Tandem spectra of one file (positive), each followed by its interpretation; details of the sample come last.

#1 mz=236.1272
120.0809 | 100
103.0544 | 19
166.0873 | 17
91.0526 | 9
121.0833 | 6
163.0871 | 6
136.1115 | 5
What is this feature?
[M+H]+ of C13H17NO3; best candidate, uncertain: Phe-C4:0, CCCC(=O)NC(Cc1ccccc1)C(=O)O. Likely class: Carboxylic acids and derivatives. tR 6.2 min.
Chance of each structure for C13H17NO3 [M+H]+: Phe-C4:0, CCCC(=O)NC(Cc1ccccc1)C(=O)O 56% | 2-(2-methylpropanoylamino)-3-phenylpropanoic acid, CC(C)C(=O)NC(Cc1ccccc1)C(=O)O 6% | not listed 38%
Peaks: 103.0544: C8H7+ | 120.0809: C8H10N+ | 136.1115: C9H14N+

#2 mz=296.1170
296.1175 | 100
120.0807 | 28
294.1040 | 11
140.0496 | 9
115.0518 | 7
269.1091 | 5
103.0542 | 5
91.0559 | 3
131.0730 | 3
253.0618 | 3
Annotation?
Ion formula probably C20H14N3+. Another ion of the same compound would help confirm this. tR 6.1 min.

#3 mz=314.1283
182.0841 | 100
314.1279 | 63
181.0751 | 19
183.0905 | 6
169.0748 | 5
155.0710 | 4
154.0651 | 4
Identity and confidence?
[M+H]+ of C20H15N3O; best candidate, uncertain: 3-(9H-pyrido[3,4-b]indol-1-ylmethyl)-1,3-dihydroindol-2-one, O=C1Nc2ccccc2C1Cc1nccc2c1[nH]c1ccccc12. tR 6.1 min.
Chance of each structure for C20H15N3O [M+H]+: 3-(9H-pyrido[3,4-b]indol-1-ylmethyl)-1,3-dihydroindol-2-one, O=C1Nc2ccccc2C1Cc1nccc2c1[nH]c1ccccc12 66% | not listed 34%
Peaks: 154.0651: C11H8N+ | 169.0748: C11H9N2+ | 181.0751: C12H9N2+ | 182.0841: C12H10N2+• | 183.0905: C12H11N2+ | 314.1279: C20H16N3O+ (precursor)

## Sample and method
Mass spectrometer: ESI-qQTOF Impact II
Study design: Streptomyces sp. BRA-346 was grown in A1 medium with chemical elicitors (ampicillin, sodium butyrate, procaine) or without, to test effects on secondary metabolism, especially epoxyketone peptides. Ethyl acetate extracts were profiled by UPLC-MS/MS with blank medium and DMSO controls.
Extract: ethyl acetate crude extract
Medium: A1 medium
Run type: medium control
Method: positive mode UPLC-MS/MS
Data set: Streptomyces sp. BRA-346 ChemicalElicitation Sup
Keywords: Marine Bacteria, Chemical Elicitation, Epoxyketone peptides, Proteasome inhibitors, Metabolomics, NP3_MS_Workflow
